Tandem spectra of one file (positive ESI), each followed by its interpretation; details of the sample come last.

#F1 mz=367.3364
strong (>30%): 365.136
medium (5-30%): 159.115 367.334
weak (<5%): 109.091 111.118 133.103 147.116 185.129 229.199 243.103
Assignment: Ion formula C27H43+; adduct and structure open. A better scan would help confirm this. Much of the strong signal is not assigned to this ion. Elutes at 7.9 min.

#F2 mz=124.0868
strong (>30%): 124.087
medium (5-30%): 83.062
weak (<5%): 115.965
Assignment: Ion formula C6H10N3+; adduct and structure open. A better scan would help confirm this. Elutes at 7.9 min.

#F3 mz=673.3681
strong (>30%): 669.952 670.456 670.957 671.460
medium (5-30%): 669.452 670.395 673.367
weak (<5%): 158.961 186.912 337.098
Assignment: Ion formula probably C39H54NaO8+. This ion alone may not settle the call. Much of the strong signal is not assigned to this ion. Elutes at 7.9 min.

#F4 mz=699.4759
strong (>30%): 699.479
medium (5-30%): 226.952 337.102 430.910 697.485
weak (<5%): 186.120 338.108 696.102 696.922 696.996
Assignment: Ion formula probably C40H68NaO8+. This ion alone may not settle the call. Elutes at 7.9 min.

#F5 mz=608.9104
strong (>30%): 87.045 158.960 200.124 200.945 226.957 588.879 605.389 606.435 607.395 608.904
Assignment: Formula: undetermined. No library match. Elutes at 8.0 min.

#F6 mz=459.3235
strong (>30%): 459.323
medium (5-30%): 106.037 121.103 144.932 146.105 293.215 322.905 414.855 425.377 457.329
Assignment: Ion formula probably C30H44NaO2+. This ion alone may not settle the call. Elutes at 8.0 min.

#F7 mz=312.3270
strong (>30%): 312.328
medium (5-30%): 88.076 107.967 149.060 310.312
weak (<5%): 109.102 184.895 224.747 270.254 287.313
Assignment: By mass alone: 109.102 C8H13+, 88.076 C4H10NO+. Formula: undetermined. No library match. Elutes at 8.0 min.

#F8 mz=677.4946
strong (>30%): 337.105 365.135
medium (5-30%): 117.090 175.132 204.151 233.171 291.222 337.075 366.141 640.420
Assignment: Ion formula probably C40H69O8+. A better scan would help confirm this. Elutes at 8.0 min.

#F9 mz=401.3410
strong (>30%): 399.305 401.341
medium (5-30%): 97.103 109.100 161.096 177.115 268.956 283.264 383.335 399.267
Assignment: Ion formula probably C27H45O2+. Elutes at 8.1 min.

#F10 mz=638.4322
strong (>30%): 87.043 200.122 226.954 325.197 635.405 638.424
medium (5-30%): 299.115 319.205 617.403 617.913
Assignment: By mass alone: 87.043 C4H7O2+. Formula: undetermined. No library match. Elutes at 8.1 min.

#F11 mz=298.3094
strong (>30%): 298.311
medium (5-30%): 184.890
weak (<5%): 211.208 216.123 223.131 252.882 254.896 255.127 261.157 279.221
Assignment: Ion formula probably C19H40NO+. A better scan would help confirm this. Elutes at 8.2 min.

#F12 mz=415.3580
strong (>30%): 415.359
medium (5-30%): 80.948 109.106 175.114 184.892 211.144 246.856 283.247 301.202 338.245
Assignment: Ion formula probably C28H47O2+. A better scan would help confirm this. Elutes at 8.3 min.

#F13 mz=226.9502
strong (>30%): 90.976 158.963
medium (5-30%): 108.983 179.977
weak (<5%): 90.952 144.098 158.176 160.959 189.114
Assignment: Reads as salt cluster ion (C3HO4F3Na3+). A better scan would help confirm this. Confidence 0.86. Elutes at 8.3 min.

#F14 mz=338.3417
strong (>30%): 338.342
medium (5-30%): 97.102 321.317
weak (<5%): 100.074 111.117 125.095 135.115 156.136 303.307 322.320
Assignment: Probably FA 22:1 amide, C22H43NO, as [M+H]+. Elutes at 8.3 min.

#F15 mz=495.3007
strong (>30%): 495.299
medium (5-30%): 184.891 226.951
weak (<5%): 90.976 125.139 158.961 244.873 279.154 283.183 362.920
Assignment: Ion formula C29H45NaO3P+; adduct and structure open. This ion alone may not settle the call. Elutes at 8.3 min.

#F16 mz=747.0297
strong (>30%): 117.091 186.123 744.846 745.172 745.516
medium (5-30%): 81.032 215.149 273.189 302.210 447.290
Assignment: By mass alone: 117.091 C6H13O2+. Formula: undetermined. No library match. Elutes at 8.4 min.

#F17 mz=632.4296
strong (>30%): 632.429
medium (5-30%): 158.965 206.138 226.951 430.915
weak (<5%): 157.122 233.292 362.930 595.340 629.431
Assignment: Ion formula probably C33H63NO8P+. A better scan would help confirm this. Elutes at 8.4 min.

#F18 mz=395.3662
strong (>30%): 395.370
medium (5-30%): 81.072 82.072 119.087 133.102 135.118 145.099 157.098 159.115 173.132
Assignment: By mass alone: 173.132 C13H17+. Formula: undetermined. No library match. Elutes at 8.4 min.

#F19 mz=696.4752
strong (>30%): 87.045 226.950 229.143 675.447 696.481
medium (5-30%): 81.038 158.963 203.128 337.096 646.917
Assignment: By mass alone: 87.045 C4H7O2+. Formula: undetermined. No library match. Elutes at 8.4 min.

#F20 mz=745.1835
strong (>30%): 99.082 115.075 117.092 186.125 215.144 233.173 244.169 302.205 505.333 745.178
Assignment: By mass alone: 115.075 C6H11O2+. Formula: undetermined. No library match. Elutes at 8.4 min.

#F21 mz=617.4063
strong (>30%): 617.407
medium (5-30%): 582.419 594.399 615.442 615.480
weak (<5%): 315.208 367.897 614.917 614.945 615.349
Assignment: Ion formula probably C36H57O8+. A better scan would help confirm this. Elutes at 8.5 min.

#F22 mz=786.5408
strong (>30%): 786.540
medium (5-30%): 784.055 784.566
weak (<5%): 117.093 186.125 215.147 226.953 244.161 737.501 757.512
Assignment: Ion formula probably C46H77NO7P+. A better scan would help confirm this. Elutes at 8.5 min.

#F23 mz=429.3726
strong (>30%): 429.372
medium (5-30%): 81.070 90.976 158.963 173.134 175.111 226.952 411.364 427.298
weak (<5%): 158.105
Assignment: Ion formula probably C29H49O2+. Elutes at 8.5 min.

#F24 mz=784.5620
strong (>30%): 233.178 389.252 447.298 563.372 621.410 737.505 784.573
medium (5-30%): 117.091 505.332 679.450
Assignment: By mass alone: 117.091 C6H13O2+. Formula: undetermined. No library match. Elutes at 8.6 min.

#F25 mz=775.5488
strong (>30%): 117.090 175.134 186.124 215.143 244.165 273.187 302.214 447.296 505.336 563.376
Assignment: Formula: undetermined. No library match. Elutes at 8.6 min.

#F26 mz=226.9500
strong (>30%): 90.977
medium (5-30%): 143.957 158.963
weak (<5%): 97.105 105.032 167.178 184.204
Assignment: Reads as salt cluster ion (C3H3O6Na4+). A better scan would help confirm this. Confidence 0.90. Elutes at 8.6 min.

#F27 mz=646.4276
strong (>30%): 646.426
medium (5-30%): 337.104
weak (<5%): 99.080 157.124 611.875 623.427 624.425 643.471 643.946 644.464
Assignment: By mass alone: 99.080 C6H11O+. Formula: undetermined. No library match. Elutes at 8.6 min.

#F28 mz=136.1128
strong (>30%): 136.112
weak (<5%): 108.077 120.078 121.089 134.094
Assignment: Ion formula probably C9H14N+. A better scan would help confirm this. Elutes at 8.6 min.

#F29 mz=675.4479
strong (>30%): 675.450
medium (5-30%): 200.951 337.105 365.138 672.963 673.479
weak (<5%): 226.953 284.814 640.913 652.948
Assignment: Formula: undetermined. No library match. Elutes at 8.8 min.

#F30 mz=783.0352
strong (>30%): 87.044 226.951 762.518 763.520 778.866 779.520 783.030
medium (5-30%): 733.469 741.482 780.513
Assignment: By mass alone: 87.044 C4H7O2+. Formula: undetermined. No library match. Elutes at 8.9 min.

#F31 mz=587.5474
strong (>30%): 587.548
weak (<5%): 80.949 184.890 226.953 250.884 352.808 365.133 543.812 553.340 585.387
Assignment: Ion formula C36H72N2NaO2+; adduct and structure open. This ion alone may not settle the call. Elutes at 8.9 min.

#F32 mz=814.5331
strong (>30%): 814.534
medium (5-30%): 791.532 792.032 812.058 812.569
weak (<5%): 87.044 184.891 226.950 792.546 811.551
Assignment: By mass alone: 87.044 C4H7O2+. Formula: undetermined. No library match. Elutes at 9.0 min.

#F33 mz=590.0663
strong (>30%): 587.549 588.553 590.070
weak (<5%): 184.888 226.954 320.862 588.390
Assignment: Reads as inorganic or metal-containing ion. A better scan would help confirm this. Confidence 0.78. Elutes at 9.1 min.

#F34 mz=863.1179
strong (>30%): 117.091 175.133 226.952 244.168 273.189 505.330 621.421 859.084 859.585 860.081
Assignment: By mass alone: 117.091 C6H13O2+. Formula: undetermined. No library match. Elutes at 9.1 min.

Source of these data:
Organism or sample type: Homo sapiens
Mass spectrometer: maXis
Study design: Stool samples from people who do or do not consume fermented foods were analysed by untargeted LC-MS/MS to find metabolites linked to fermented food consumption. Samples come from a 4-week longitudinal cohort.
Material: feces
Project: Danone fermentation study
